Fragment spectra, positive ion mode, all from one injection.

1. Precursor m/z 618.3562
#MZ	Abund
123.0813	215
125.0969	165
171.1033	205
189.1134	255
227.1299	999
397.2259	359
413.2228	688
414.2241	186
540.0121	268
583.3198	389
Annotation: Precursor loses H2O + NH3 to 583.3198. No confident formula. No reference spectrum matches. Observed at 5.6 min.

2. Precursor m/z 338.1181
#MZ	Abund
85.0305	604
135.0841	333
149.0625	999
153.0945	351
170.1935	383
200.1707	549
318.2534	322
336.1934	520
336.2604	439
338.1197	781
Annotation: No confident formula. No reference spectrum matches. Observed at 5.0 min.

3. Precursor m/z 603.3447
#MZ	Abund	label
125.0964	338	C8H13O+
153.0916	173	C9H13O2+
171.1028	243	C9H15O3+
189.1139	402
227.1293	999	C12H19O4+
245.1404	239	C12H21O5+
365.1387	364
397.2244	494	C21H33O7+
415.2356	532	C21H35O8+ (loss of C9H16O4)
601.3669	346
Annotation: Tentative composition C30H51O12+. Observed at 5.8 min.

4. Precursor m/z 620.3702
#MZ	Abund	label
125.0968	250	C8H13O+
171.1027	245	C9H15O3+
189.1136	382
227.1297	999
397.2262	641
398.2294	174
415.2367	723
416.2407	180
567.3219	147
585.3325	199
Annotation: Tentative composition C30H54NO12+. A better scan would help confirm this. Observed at 5.8 min.

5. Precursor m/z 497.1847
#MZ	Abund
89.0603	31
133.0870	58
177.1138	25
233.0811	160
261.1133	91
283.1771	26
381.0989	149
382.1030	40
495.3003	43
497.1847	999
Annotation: Fragments with one fitting formula: 89.0603 C4H9O2+. No confident formula. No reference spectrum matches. Observed at 5.6 min.

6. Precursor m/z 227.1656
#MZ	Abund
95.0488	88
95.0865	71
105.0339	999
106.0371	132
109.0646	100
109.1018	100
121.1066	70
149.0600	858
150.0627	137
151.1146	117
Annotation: Tentative composition C13H23O3+. This ion alone may not settle the call. Some main peaks are unassigned, so the spectrum may be mixed. Observed at 5.9 min.

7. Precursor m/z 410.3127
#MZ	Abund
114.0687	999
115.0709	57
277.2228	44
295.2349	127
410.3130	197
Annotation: No confident formula. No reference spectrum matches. Observed at 5.1 min.

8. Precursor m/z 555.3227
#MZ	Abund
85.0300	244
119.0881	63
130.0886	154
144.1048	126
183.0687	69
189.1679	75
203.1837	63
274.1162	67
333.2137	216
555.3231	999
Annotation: Fragments with one fitting formula: 85.0300 C4H5O2+. No confident formula. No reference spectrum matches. Observed at 5.2 min.

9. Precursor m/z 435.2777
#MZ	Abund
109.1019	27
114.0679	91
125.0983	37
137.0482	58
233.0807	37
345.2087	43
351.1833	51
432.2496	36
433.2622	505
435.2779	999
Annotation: Fragments with one fitting formula: 109.1019 C8H13+. Tentative formulas, best first: C23H39N4O2S+ (score 0.16, explains 95%). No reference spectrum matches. Observed at 5.5 min.

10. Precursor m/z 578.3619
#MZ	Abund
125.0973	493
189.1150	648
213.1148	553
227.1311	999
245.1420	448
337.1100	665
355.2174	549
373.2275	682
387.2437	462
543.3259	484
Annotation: Precursor loses H2O + NH3 to 543.3259. Fragments with one fitting formula: 125.0973 C8H13O+. Tentative formulas, best first: C32H53NO6P+ (score 0.09, explains 100%). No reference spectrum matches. Observed at 5.5 min.

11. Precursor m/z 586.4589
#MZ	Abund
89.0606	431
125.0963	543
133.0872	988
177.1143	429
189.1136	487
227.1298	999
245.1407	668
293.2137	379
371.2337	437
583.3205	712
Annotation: Fragments with one fitting formula: 89.0606 C4H9O2+. No confident formula. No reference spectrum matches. Observed at 5.7 min.

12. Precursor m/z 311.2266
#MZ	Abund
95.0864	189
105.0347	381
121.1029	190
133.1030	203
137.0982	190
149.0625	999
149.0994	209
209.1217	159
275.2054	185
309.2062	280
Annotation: Precursor loses 2 H2O to 275.2054. Fragments with one fitting formula: 95.0864 C7H11+. No confident formula. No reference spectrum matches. Observed at 5.4 min.

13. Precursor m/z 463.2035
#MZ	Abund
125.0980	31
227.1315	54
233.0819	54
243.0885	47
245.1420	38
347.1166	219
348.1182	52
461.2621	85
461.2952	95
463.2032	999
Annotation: No confident formula. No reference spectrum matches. Observed at 5.3 min.

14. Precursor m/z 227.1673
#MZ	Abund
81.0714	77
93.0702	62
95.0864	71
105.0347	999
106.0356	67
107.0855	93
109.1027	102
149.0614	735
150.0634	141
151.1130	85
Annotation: Fragments with one fitting formula: 151.1130 C10H15O+, 109.1027 C8H13+, 95.0864 C7H11+, 81.0714 C6H9+. No confident formula. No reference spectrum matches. Observed at 5.5 min.

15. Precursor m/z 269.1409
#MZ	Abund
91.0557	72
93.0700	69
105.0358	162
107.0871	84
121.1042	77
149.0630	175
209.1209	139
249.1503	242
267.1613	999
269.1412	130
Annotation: Tentative composition C14H21O5+. A better scan would help confirm this. Some main peaks are unassigned, so the spectrum may be mixed. Observed at 5.4 min.

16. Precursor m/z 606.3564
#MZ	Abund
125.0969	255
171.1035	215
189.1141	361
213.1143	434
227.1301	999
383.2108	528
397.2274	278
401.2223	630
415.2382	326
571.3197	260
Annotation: Precursor loses H2O + NH3 to 571.3197. No confident formula. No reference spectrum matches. Observed at 5.6 min.

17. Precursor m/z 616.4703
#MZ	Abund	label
117.0918	491	C6H13O2+
175.1350	344
189.1148	264
211.1708	200	C13H23O2+
227.1306	999
397.2283	297
413.2226	678
583.3198	420
613.3201	666
614.3225	290
Annotation: Tentative composition C30H66NO11+. This spectrum alone may not be enough to confirm it. Observed at 5.6 min.

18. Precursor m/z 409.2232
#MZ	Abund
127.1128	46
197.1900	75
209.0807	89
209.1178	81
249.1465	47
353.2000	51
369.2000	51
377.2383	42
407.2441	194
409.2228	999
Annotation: No confident formula. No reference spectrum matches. Observed at 5.8 min.

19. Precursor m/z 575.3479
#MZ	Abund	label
125.0967	670	C8H13O+
171.1030	419	C9H15O3+
189.1137	642	C9H17O4+
227.1300	893
245.1405	380	C12H21O5+
261.1123	585	C15H17O4+
337.1084	999	C13H21O10+
369.2306	269
387.2412	419	C20H35O7+ (loss of C9H16O4)
573.3145	269
Annotation: Tentative composition C29H51O11+. Observed at 5.7 min.

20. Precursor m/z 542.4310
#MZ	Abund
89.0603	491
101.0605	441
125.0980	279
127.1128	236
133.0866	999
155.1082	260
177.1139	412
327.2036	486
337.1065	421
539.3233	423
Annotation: Fragments with one fitting formula: 127.1128 C8H15O+, 89.0603 C4H9O2+. No confident formula. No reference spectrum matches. Observed at 5.7 min.

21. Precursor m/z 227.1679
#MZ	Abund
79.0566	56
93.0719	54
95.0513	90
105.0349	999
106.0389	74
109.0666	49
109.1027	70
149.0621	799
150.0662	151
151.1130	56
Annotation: Fragments with one fitting formula: 151.1130 C10H15O+, 109.1027 C8H13+. No confident formula. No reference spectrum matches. Observed at 5.4 min.

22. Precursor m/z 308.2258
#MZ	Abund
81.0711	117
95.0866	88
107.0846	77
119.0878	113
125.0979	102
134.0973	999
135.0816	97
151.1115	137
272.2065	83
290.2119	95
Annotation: Fragments with one fitting formula: 95.0866 C7H11+, 81.0711 C6H9+. Tentative formulas, best first: C15H34NO3S+ (score 0.22, explains 79%). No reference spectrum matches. Observed at 5.6 min.

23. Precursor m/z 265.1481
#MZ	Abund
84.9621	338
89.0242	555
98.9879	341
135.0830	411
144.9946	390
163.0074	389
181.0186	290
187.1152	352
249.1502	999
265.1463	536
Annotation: Tentative formulas, best first: C12H25O4S+ (score 0.25, explains 64%). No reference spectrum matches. Observed at 5.3 min.

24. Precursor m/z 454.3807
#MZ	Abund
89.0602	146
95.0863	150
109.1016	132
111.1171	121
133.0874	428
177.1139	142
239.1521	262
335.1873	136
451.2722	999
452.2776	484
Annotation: Fragments with one fitting formula: 111.1171 C8H15+, 109.1016 C8H13+, 95.0863 C7H11+, 89.0602 C4H9O2+. No confident formula. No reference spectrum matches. Observed at 5.5 min.

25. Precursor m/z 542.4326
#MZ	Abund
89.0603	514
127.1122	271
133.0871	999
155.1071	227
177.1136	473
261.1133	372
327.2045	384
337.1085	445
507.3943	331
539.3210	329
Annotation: Precursor loses H2O + NH3 to 507.3943. Fragments with one fitting formula: 89.0603 C4H9O2+. No confident formula. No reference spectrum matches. Observed at 5.6 min.

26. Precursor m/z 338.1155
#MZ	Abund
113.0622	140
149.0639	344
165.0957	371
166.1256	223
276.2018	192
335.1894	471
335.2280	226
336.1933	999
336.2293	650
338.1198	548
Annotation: No confident formula. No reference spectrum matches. Observed at 5.2 min.

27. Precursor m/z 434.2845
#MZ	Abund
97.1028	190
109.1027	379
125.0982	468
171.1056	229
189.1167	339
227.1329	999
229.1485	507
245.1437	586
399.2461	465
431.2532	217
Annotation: Precursor loses H2O + NH3 to 399.2461. Fragments with one fitting formula: 109.1027 C8H13+. No confident formula. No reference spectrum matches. Observed at 5.2 min.

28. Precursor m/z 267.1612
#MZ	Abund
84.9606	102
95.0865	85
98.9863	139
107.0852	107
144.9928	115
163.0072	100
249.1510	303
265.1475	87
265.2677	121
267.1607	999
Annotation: Ion formula C15H23O4+; adduct and structure open. A better scan would help confirm this. Observed at 5.5 min.

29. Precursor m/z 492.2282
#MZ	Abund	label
105.0344	157	C7H5O+
149.0254	53
149.0610	999	C9H9O2+
150.0647	105
163.0764	59	C10H11O2+
193.0882	86
233.0802	147	C13H13O4+
381.0990	147
489.2865	87
490.2932	40
Annotation: Tentative composition C25H34NO9+. This ion alone may not settle the call. Observed at 5.6 min.

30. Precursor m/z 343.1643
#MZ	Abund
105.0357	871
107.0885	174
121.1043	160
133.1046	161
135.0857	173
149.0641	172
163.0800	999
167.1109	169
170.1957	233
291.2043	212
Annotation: No confident formula. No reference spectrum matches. Observed at 5.0 min.

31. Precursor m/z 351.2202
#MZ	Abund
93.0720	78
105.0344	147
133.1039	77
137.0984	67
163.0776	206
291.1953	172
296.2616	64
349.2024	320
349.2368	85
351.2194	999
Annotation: Tentative composition C20H31O5+. A better scan would help confirm this. Observed at 5.5 min.

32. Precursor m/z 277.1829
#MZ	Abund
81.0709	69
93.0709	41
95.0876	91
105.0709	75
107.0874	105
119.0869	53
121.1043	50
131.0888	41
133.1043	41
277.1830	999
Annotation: Fragments with one fitting formula: 93.0709 C7H9+, 81.0709 C6H9+. No confident formula. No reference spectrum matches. Observed at 5.3 min.

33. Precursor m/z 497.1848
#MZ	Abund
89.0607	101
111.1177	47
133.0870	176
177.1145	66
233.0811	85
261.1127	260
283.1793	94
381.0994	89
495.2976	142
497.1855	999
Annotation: Fragments with one fitting formula: 111.1177 C8H15+, 89.0607 C4H9O2+. No confident formula. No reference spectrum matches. Observed at 5.6 min.

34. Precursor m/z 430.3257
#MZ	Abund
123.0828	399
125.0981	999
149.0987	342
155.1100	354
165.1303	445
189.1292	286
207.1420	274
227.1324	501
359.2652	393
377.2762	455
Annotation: No confident formula. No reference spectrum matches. Observed at 5.2 min.

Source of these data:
Species: Homo sapiens
Acquired on: impact
Material: feces
Method: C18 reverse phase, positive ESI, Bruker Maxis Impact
Clinical group: type 1 diabetes
Extract: methanol-water (1:1)
Dataset: SEED Grants - - Fecal
Keywords: GNPS, SEED Grants, Metabolomics, Fecal
